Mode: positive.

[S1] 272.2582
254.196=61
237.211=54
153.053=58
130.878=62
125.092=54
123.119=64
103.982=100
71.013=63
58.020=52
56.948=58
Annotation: Ion formula probably C16H34NO2+. Some main peaks are unassigned, so the spectrum may be mixed. RT 3.9 min.

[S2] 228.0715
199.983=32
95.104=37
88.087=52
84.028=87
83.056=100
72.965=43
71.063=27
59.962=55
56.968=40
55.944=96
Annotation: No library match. Formula: undetermined. RT 3.9 min.

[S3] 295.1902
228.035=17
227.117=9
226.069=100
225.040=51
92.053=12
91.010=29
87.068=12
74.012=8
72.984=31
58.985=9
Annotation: Likely siloxane background ion. This scan alone may not settle the call. RT 3.9 min.

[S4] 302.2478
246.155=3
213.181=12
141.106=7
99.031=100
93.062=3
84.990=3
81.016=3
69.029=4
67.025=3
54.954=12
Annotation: Ion formula probably C20H32NO+. Some main peaks are unassigned, so the spectrum may be mixed. RT 3.9 min.

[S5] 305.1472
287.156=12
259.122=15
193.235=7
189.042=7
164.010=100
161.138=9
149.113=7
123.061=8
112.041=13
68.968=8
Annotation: Ion formula probably C14H22N2NaO4+. This ion alone may not settle the call. RT 3.9 min.

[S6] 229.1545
115.031=10
114.127=14 [C7H16N+]
108.017=24
105.033=4
100.124=100
95.114=4
88.033=6
83.077=6
68.985=20
54.992=11
Annotation: Ion formula probably C11H21N2O3+. This scan alone may not settle the call. RT 3.9 min.

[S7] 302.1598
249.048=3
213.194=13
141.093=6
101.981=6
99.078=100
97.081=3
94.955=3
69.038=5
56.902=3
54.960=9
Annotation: Composition C14H24NO6+; not identified further. This scan alone may not settle the call. Some main peaks are unassigned, so the spectrum may be mixed. RT 3.9 min.

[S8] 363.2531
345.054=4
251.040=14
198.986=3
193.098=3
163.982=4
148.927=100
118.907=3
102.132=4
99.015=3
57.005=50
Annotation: Ion formula probably C22H35O4+. Some main peaks are unassigned, so the spectrum may be mixed. RT 3.9 min.

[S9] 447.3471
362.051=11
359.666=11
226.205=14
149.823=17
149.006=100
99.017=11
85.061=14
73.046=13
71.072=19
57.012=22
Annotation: Ion formula probably C28H47O4+. Some main peaks are unassigned, so the spectrum may be mixed. RT 3.9 min.

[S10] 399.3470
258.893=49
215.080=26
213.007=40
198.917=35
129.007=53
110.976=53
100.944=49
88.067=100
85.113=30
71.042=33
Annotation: Ion formula probably C24H47O4+. Some main peaks are unassigned, so the spectrum may be mixed. RT 3.9 min.

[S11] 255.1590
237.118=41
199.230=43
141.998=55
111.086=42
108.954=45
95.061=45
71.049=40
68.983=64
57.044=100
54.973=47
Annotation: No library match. Formula: undetermined. RT 3.9 min.

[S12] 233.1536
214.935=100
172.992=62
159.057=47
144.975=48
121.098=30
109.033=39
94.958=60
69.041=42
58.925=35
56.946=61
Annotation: Ion formula probably C15H21O2+. Some main peaks are unassigned, so the spectrum may be mixed. RT 3.9 min.

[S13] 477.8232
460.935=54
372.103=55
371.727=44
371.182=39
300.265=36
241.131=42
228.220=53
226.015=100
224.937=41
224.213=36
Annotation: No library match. Formula: undetermined. RT 3.9 min.

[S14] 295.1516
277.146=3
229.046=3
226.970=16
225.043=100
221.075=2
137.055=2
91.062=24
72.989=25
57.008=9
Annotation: Ion formula probably C14H24NaO5+. This ion alone may not settle the call. Some main peaks are unassigned, so the spectrum may be mixed. RT 3.9 min.

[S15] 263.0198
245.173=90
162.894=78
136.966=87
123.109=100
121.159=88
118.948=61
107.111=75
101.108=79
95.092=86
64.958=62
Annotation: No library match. Formula: undetermined. RT 3.9 min.

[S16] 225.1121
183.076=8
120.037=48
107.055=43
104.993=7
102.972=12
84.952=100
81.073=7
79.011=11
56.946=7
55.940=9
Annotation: Composition C12H17O4+; not identified further. This scan alone may not settle the call. Some main peaks are unassigned, so the spectrum may be mixed. RT 3.9 min.

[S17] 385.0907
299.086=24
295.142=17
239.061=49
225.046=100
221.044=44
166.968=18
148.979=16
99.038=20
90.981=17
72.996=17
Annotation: Likely siloxane background ion. This scan alone may not settle the call. RT 3.9 min.

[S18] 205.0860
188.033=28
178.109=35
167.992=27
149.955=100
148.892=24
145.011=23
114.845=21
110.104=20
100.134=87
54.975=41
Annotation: Ion formula probably C12H13O3+. Some main peaks are unassigned, so the spectrum may be mixed. RT 3.9 min.

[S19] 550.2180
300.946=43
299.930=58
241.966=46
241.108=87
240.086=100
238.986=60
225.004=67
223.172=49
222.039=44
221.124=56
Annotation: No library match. Formula: undetermined. RT 3.9 min.

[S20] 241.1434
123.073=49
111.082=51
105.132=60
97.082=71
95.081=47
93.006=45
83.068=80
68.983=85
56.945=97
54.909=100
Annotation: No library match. Formula: undetermined. RT 3.9 min.

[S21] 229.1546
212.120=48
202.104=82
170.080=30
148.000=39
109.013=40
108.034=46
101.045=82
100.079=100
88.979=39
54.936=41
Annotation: Ion formula probably C11H21N2O3+. This scan alone may not settle the call. Some main peaks are unassigned, so the spectrum may be mixed. RT 3.9 min.

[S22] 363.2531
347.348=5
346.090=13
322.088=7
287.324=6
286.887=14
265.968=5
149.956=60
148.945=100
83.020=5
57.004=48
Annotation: Ion formula probably C22H35O4+. Some main peaks are unassigned, so the spectrum may be mixed. RT 3.9 min.

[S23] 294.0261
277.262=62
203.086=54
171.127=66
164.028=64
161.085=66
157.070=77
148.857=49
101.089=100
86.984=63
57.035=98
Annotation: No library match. Formula: undetermined. RT 3.9 min.

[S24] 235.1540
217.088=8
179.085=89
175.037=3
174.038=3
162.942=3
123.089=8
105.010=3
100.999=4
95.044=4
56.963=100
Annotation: Composition C11H23O5+; not identified further. This scan alone may not settle the call. RT 3.9 min.

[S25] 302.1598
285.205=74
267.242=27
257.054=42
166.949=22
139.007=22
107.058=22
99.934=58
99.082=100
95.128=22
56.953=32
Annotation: Composition C14H24NO6+; not identified further. This scan alone may not settle the call. Some main peaks are unassigned, so the spectrum may be mixed. RT 3.9 min.

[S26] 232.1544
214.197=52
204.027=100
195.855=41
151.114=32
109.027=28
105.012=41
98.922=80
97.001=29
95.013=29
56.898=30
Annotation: Ion formula probably C11H22NO4+. Some main peaks are unassigned, so the spectrum may be mixed. RT 3.9 min.

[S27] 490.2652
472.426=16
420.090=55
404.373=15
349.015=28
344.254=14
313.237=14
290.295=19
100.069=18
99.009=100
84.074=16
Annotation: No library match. Formula: undetermined. RT 3.9 min.

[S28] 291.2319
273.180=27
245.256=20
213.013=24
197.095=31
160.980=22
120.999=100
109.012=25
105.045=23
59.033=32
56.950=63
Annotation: Ion formula probably C19H31O2+. Some main peaks are unassigned, so the spectrum may be mixed. RT 3.9 min.

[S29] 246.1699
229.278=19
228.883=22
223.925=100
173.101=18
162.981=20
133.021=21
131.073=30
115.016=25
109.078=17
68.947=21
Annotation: Ion formula probably C12H24NO4+. Some main peaks are unassigned, so the spectrum may be mixed. RT 3.9 min.

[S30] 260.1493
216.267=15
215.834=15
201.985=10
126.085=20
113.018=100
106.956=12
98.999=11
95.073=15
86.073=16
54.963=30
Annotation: Ion formula probably C12H22NO5+. Some main peaks are unassigned, so the spectrum may be mixed. RT 3.9 min.

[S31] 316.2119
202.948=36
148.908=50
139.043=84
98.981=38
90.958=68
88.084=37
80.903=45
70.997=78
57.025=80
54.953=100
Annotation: Ion formula probably C16H30NO5+. Some main peaks are unassigned, so the spectrum may be mixed. RT 3.9 min.

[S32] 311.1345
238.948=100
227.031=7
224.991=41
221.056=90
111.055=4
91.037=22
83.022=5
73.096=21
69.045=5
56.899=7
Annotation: Likely siloxane background ion. This scan alone may not settle the call. RT 3.9 min.

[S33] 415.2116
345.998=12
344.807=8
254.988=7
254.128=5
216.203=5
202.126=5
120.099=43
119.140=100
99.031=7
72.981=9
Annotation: Ion formula probably C24H31O6+. This scan alone may not settle the call. Some main peaks are unassigned, so the spectrum may be mixed. RT 3.9 min.

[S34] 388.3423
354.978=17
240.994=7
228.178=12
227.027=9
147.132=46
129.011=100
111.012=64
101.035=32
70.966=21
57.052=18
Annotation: Composition C22H46NO4+; not identified further. This scan alone may not settle the call. Some main peaks are unassigned, so the spectrum may be mixed. RT 3.9 min.

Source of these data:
Source: Homo sapiens
Instrument: Orbitrap Eclipse
Material: plasma (NIST SRM 1950 reference material)
Method: MS/MS in quadrupole linear ion trap
Data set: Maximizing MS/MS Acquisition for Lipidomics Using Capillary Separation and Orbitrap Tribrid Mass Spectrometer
Keywords: lipidomics, nanoLC, tribrid instrument
Repository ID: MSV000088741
